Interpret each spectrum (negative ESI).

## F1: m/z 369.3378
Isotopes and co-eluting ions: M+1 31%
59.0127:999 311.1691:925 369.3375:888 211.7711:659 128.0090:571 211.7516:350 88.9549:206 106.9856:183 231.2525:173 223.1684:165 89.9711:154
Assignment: Tentative composition C23H45O3-. Some main peaks are unassigned, so the spectrum may be mixed. Retention 24.3 min. Collision energy 30.

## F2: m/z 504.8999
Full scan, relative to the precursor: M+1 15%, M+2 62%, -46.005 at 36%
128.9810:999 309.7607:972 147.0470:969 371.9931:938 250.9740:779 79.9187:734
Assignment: Likely inorganic or metal-containing ion. Retention 24.3 min. Collision energy 30.

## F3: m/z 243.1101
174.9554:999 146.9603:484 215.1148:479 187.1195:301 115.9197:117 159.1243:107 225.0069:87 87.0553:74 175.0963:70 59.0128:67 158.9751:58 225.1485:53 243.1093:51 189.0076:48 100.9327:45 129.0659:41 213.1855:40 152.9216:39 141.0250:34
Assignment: Tentative composition C9H15N4O4-. This ion alone may not settle the call. Some main peaks are unassigned, so the spectrum may be mixed. The spectrum may be mixed. Retention 24.4 min. Collision energy 30.

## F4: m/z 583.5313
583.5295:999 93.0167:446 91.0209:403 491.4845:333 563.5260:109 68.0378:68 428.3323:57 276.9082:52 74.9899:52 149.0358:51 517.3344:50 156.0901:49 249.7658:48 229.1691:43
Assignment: Tentative composition C36H71O5-. This ion alone may not settle the call. The spectrum may be mixed. Retention 24.4 min. Collision energy 30.

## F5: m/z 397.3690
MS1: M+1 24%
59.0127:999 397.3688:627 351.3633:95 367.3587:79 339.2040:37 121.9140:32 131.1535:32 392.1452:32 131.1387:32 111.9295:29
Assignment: Ion formula C25H49O3-; adduct and structure open. Retention 24.4 min. Collision energy 30.

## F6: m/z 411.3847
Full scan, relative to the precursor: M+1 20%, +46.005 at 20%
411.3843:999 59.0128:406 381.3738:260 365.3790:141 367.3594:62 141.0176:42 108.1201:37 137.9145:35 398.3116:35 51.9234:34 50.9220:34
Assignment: Precursor loses CH2O to 381.3738, CH2O2 to 365.3790. Retention 24.4 min. Collision energy 30.

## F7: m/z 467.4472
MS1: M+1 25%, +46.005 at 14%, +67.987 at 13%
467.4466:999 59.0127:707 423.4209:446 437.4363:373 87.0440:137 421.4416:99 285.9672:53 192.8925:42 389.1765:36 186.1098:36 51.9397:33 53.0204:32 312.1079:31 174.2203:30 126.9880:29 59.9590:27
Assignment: Ion formula C30H59O3-; adduct and structure open. Class: Fatty Acyls. Retention 24.4 min. Collision energy 30.
Peak formulas, by exact mass: 87.0440 C4H7O2-; 421.4416 C29H57O- (CH2O2 lost); 423.4209 C28H55O2- (C2H4O lost); 437.4363 C29H57O2- (CH2O lost); 467.4466 C30H59O3- precursor

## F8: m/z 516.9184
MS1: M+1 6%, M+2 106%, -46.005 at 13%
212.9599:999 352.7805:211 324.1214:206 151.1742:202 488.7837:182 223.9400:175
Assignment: Likely inorganic or metal-containing ion. Retention 24.4 min. Collision energy 30.

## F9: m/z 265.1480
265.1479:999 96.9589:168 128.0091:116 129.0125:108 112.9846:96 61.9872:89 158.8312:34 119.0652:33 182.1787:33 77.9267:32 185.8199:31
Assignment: Ion formula C12H25O4S-; adduct and structure open. The spectrum may be mixed. Retention 24.4 min. Collision energy 30.

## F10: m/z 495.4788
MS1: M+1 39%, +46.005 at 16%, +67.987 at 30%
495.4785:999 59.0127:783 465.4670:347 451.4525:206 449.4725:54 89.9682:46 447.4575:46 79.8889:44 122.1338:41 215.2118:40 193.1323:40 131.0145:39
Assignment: Ion formula C32H63O3-; adduct and structure open. Retention 24.4 min. Collision energy 30.

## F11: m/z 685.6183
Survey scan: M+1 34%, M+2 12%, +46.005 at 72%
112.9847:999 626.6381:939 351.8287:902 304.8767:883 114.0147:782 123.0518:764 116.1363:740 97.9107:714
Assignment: Likely inorganic or metal-containing ion. Retention 24.5 min. Collision energy 30.

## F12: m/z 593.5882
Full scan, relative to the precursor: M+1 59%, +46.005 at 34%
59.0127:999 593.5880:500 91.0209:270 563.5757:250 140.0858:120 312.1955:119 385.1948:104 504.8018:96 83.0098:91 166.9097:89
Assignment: Tentative composition C39H77O3-. Retention 24.5 min. Collision energy 30.
Peak formulas, by exact mass: 59.0127 C2H3O2-; 563.5757 C38H75O2- (CH2O lost); 593.5880 C39H77O3- precursor

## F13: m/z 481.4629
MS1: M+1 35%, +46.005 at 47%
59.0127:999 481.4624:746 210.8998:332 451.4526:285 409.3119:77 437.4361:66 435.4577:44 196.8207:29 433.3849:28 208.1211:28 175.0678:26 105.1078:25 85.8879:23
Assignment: Ion formula C31H61O3-; adduct and structure open. Retention 24.5 min. Collision energy 30.

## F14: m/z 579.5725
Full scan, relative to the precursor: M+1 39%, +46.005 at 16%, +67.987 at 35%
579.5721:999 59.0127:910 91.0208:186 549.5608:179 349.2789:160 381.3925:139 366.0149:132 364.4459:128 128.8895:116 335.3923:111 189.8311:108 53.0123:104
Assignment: Tentative composition C38H75O3-. Retention 24.5 min. Collision energy 30.

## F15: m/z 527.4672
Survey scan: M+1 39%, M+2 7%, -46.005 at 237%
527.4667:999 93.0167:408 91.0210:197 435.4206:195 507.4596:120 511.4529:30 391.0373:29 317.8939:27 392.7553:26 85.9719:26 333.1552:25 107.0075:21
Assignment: Tentative composition C32H63O5-. This ion alone may not settle the call. Retention 24.5 min. Collision energy 30.

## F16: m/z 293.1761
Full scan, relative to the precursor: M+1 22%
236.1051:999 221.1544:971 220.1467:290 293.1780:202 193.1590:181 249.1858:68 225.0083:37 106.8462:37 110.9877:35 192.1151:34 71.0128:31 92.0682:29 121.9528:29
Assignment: [M-H]- of C17H26O4; probably CC(C)(C)C1=CC(O)(CCC(=O)O)C=C(C(C)(C)C)C1=O or a near isomer. Retention 24.5 min. Collision energy 30.
Structure candidates for C17H26O4 [M-H]-, most likely first: CC(C)(C)C1=CC(O)(CCC(=O)O)C=C(C(C)(C)C)C1=O, p=44%; something else, p=56%
Peak formulas, by exact mass: 193.1590 C13H21O-; 220.1467 C14H20O2-•; 221.1544 C14H21O2- (C3H4O2 lost); 236.1051 C13H16O4-•; 249.1858 C16H25O2- (CO2 lost); 293.1780 C17H25O4- precursor

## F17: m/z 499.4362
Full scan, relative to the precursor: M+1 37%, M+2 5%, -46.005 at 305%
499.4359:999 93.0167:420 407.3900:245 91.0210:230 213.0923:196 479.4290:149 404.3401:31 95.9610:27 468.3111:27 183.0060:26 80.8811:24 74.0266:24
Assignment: Tentative composition C30H59O5-. This ion alone may not settle the call. Retention 24.5 min. Collision energy 30.

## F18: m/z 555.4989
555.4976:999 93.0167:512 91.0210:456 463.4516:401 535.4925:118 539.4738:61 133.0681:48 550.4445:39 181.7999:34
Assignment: Tentative composition C34H67O5-. This ion alone may not settle the call. The spectrum may be mixed. Retention 24.5 min. Collision energy 30.

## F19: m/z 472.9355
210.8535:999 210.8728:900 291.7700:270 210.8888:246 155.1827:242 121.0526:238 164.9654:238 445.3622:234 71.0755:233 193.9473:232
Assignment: Likely inorganic or metal-containing ion. The spectrum may be mixed. Retention 24.5 min. Collision energy 30.

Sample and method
Mass spectrometer: Thermo Q Exactive HF-X Orbitrap
Study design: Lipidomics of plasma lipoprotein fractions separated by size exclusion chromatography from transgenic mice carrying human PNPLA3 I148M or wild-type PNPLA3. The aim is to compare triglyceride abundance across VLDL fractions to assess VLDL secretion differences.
Sample metadata: run type: pooled QC; method: reversed phase C30, polarity switching; sample source: Plasma VLDL Fraction; sec fraction: QC Pool; chromatography: Reversed phase; Thermo Accucore C30 (150 x 2.1 mm, 2.6 µm)
Study: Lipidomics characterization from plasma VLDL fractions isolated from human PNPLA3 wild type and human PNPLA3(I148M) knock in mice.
